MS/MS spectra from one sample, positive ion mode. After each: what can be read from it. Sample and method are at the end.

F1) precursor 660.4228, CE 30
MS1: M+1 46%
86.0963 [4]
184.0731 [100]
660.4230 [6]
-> Tentatively the lipid PS O-28:3 (C34H62NO9P, [M+H]+). A better scan would help confirm this. Retention time: 3.9 min.
Fragment ions: 184.0731 = C5H15NO4P+; 660.4230 = C34H63NO9P+ precursor

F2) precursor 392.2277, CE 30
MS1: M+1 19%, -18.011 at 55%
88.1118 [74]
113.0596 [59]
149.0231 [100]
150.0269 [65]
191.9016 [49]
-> Best ion formula, uncertain: C18H34NO8+. A better scan would help confirm this. Retention time: 3.9 min.
Fragment ions: 88.1118 = C5H14N+; 113.0596 = C6H9O2+; 149.0231 = C8H5O3+

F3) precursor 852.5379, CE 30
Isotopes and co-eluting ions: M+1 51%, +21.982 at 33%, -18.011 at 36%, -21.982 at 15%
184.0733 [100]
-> Best ion formula, uncertain: C46H79NO11P+. Likely class: Glycerophospholipids. Retention time: 3.9 min.
Fragment ions: 184.0733 = C5H15NO4P+

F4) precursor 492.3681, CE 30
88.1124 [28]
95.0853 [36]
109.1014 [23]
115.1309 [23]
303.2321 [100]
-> Best ion formula, uncertain: C29H50NO5+. The spectrum may be mixed. Retention time: 3.9 min.
Fragment ions: 88.1124 = C5H14N+; 95.0853 = C7H11+; 109.1014 = C8H13+; 303.2321 = C20H31O2+ (loss of C9H19NO3)

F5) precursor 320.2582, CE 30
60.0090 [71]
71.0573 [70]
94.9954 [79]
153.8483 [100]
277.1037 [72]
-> Best ion formula, uncertain: C20H34NO2+. Some main peaks are unassigned, so the spectrum may be mixed. The spectrum may be mixed. Retention time: 3.9 min.

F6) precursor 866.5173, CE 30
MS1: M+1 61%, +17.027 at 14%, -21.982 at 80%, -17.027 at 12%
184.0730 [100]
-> Best ion formula, uncertain: C46H77NO12P+. Retention time: 3.9 min.
Chance of each structure for C46H76NO12P [M+H]+: CCC=CCC(O)C=CC=CC=CC=CC(O)C(O)CCCC(=O)OCC(COP(=O)([O-])OCC[N+](C)(C)C)OC(=O)CCCCCCCCc1oc(CCC)c(C)c1C 22%; CCC=CCC(O)C=CC=CC=CC=CC(O)C(O)CCCC(=O)OC(COC(=O)CCCCCCCCc1oc(CCC)c(C)c1C)COP(=O)([O-])OCC[N+](C)(C)C 20%; something else 58%
Fragment ions: 184.0730 = C5H15NO4P+

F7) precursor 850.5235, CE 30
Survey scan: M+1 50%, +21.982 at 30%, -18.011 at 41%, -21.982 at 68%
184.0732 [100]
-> Best ion formula, uncertain: C46H77NO11P+. Retention time: 3.9 min.
Fragment ions: 184.0732 = C5H15NO4P+

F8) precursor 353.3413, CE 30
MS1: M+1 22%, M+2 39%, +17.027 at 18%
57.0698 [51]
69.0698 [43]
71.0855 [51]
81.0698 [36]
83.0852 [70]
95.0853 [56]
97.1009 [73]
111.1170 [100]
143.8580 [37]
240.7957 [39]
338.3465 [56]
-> Likely formula C23H44O2 ([M+H]+, ion C23H45O2+). Likely class: Fatty Acyls. Retention time: 3.9 min.
Chance of each structure for C23H44O2 [M+H]+: CCCCCCCCCC=CCCCCCCCCCCOC(C)=O (in silico) 12%; something else 88%
Fragment ions: 57.0698 = C4H9+; 69.0698 = C5H9+; 71.0855 = C5H11+; 81.0698 = C6H9+; 83.0852 = C6H11+; 95.0853 = C7H11+; 97.1009 = C7H13+; 111.1170 = C8H15+

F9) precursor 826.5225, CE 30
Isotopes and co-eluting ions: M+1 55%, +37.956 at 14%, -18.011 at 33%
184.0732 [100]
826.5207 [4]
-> Best ion formula, uncertain: C44H77NO11P+. Retention time: 3.9 min.
Fragment ions: 184.0732 = C5H15NO4P+; 826.5207 = C44H77NO11P+ precursor

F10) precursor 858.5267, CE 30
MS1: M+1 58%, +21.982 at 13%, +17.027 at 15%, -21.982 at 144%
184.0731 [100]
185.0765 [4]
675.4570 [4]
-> Best ion formula, uncertain: C46H78NNaO10P+. This ion alone may not settle the call. Retention time: 3.9 min.

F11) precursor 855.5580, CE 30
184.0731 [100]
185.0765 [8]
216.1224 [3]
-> Best ion formula, uncertain: C46H81NO11P+. The selected precursor is its M+1 isotope peak. The spectrum may be mixed. Retention time: 3.9 min.

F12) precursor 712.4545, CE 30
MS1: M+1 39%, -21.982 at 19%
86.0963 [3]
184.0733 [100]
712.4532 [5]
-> Best ion formula, uncertain: C38H67NO9P+. Retention time: 3.9 min.
Fragment ions: 184.0733 = C5H15NO4P+; 712.4532 = C38H67NO9P+ precursor

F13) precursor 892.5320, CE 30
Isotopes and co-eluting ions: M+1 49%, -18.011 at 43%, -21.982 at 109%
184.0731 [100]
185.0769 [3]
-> Best ion formula, uncertain: C46H80NNaO12P+. This ion alone may not settle the call. Retention time: 3.9 min.

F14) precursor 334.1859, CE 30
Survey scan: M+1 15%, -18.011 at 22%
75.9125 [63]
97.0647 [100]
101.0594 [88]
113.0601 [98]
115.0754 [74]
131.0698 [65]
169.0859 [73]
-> Likely formula C15H24O7 ([M+NH4]+, ion C15H28NO7+). Retention time: 3.9 min.
Fragment ions: 97.0647 = C6H9O+; 101.0594 = C5H9O2+; 113.0601 = C6H9O2+; 115.0754 = C6H11O2+; 131.0698 = C6H11O3+; 169.0859 = C9H13O3+ (loss of C6H15NO4)

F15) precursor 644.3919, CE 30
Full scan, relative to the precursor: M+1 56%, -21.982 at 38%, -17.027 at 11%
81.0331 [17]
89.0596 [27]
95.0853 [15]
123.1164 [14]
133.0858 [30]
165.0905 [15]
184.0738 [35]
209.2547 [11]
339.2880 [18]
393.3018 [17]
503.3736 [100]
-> Best ion formula, uncertain: C33H59NO9P+. A better scan would help confirm this. Retention time: 3.9 min.
Fragment ions: 81.0331 = C5H5O+; 95.0853 = C7H11+; 123.1164 = C9H15+; 165.0905 = C10H13O2+; 184.0738 = C5H15NO4P+; 339.2880 = C21H39O3+

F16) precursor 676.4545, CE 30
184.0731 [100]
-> Best ion formula, uncertain: C35H67NO9P+. The spectrum may be mixed. Retention time: 3.9 min.
Fragment ions: 184.0731 = C5H15NO4P+

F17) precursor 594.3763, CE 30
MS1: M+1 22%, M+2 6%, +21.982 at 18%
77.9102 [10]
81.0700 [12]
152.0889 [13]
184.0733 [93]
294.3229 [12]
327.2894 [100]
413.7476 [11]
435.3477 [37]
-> Likely formula C29H56NO9P ([M+H]+, ion C29H57NO9P+). Likely class: Glycerophospholipids. Retention time: 3.9 min.
Fragment ions: 81.0700 = C6H9+; 184.0733 = C5H15NO4P+; 327.2894 = C20H39O3+

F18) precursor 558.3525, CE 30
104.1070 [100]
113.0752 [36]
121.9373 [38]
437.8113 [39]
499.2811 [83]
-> Likely formula C27H54NO7P ([M+Na]+, ion C27H54NNaO7P+). The spectrum may be mixed. Retention time: 3.9 min.

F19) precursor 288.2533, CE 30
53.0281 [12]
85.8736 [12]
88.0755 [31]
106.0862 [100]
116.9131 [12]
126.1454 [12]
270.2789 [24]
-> Tentatively Lauryl diethanolamide, CCCCCCCCCCCC(=O)N(CCO)CCO or a related isomer (C16H33NO3, [M+H]+). A better scan would help confirm this. The spectrum may be mixed. Retention time: 3.9 min.
Chance of each structure for C16H33NO3 [M+H]+: Lauryl diethanolamide, CCCCCCCCCCCC(=O)N(CCO)CCO 29%; something else 71%
Fragment ions: 88.0755 = C4H10NO+; 106.0862 = C4H12NO2+ (loss of C12H22O)

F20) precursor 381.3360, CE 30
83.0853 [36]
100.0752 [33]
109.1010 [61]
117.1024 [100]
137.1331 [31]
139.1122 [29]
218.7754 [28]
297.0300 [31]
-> Ion formula C24H45O3+; adduct and structure open. A better scan would help confirm this. The spectrum may be mixed. Retention time: 3.9 min.

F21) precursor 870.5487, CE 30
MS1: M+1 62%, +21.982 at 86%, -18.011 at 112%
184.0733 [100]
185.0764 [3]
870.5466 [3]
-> Best ion formula, uncertain: C46H81NO12P+. Retention time: 3.9 min.
Chance of each structure for C46H81NO12P [M+H]+: CCCCCC(O)C=CC1C(=O)CC(O)C1CCCCCCC(=O)OCC(COP(=O)(O)OCC[N+](C)(C)C)OC(=O)CCCCCCCCc1oc(CCC)c(C)c1C 6%; CCCCCC(O)C=CC1C(=O)CC(O)C1CCCCCCC(=O)OC(COC(=O)CCCCCCCCc1oc(CCC)c(C)c1C)COP(=O)(O)OCC[N+](C)(C)C 6%; something else 88%
Fragment ions: 184.0733 = C5H15NO4P+; 870.5466 = C46H81NO12P+ precursor

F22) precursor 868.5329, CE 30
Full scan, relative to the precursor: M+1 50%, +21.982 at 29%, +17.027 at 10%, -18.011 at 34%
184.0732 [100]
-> Best ion formula, uncertain: C46H79NO12P+. Retention time: 3.9 min.
Fragment ions: 184.0732 = C5H15NO4P+

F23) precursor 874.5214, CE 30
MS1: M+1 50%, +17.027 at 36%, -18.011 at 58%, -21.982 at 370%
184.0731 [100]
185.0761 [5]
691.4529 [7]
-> Best ion formula, uncertain: C46H78NNaO11P+. This ion alone may not settle the call. Retention time: 3.9 min.

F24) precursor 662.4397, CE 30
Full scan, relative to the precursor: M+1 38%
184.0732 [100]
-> Probably PS O-28:2, C34H64NO9P, as [M+H]+. Retention time: 3.9 min.
Fragment ions: 184.0732 = C5H15NO4P+

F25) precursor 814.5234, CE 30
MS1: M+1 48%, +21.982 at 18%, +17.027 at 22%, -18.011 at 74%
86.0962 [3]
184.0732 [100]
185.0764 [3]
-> Best ion formula, uncertain: C43H77NO11P+. Likely class: Glycerophospholipids. Retention time: 3.9 min.
Fragment ions: 184.0732 = C5H15NO4P+

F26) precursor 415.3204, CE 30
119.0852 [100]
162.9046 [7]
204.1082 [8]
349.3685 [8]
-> Best ion formula, uncertain: C27H43O3+. The spectrum may be mixed. Retention time: 3.9 min.
Fragment ions: 119.0852 = C9H11+

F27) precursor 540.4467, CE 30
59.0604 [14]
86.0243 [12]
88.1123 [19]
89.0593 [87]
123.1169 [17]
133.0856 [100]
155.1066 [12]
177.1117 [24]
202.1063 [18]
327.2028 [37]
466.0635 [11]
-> Tentatively CCCCCCCCCCCCCCOCCOCCOCCOCCOCCOCCOCCO or a related isomer (C28H58O8, [M+NH4]+). Likely class: Organooxygen compounds. The spectrum may be mixed. Retention time: 3.9 min.
Chance of each structure for C28H58O8 [M+NH4]+: CCCCCCCCCCCCCCOCCOCCOCCOCCOCCOCCOCCO 57%; something else 43%
Fragment ions: 123.1169 = C9H15+; 155.1066 = C9H15O2+; 202.1063 = C9H16NO4+

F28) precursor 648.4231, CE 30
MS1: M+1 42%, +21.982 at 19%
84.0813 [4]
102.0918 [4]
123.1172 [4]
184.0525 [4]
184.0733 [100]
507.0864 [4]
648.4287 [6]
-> Tentatively the lipid PS 27:0 (C33H64NO10P, [M+H-H2O]+). Retention time: 3.9 min.
Fragment ions: 102.0918 = C5H12NO+; 123.1172 = C9H15+; 184.0733 = C5H15NO4P+; 648.4287 = C33H63NO9P+ precursor

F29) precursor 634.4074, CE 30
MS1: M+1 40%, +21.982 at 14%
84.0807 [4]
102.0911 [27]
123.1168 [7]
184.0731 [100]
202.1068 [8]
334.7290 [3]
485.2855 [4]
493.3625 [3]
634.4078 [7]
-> Likely formula C32H60NO9P ([M+H]+, ion C32H61NO9P+). Likely class: Glycerophospholipids. Retention time: 3.9 min.
Fragment ions: 102.0911 = C5H12NO+; 123.1168 = C9H15+; 184.0731 = C5H15NO4P+; 202.1068 = C9H16NO4+; 634.4078 = C32H61NO9P+ precursor

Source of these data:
Source: Caenorhabditis elegans
Instrument: Thermo Orbitrap ID-X Tribrid
Genotype: wild type
Time: day 1 adult
Medium: NGM plates with OP50, 51 mM NaCl
Material: whole worms (day 1 adults)
Method: positive mode lipidomics, C18
This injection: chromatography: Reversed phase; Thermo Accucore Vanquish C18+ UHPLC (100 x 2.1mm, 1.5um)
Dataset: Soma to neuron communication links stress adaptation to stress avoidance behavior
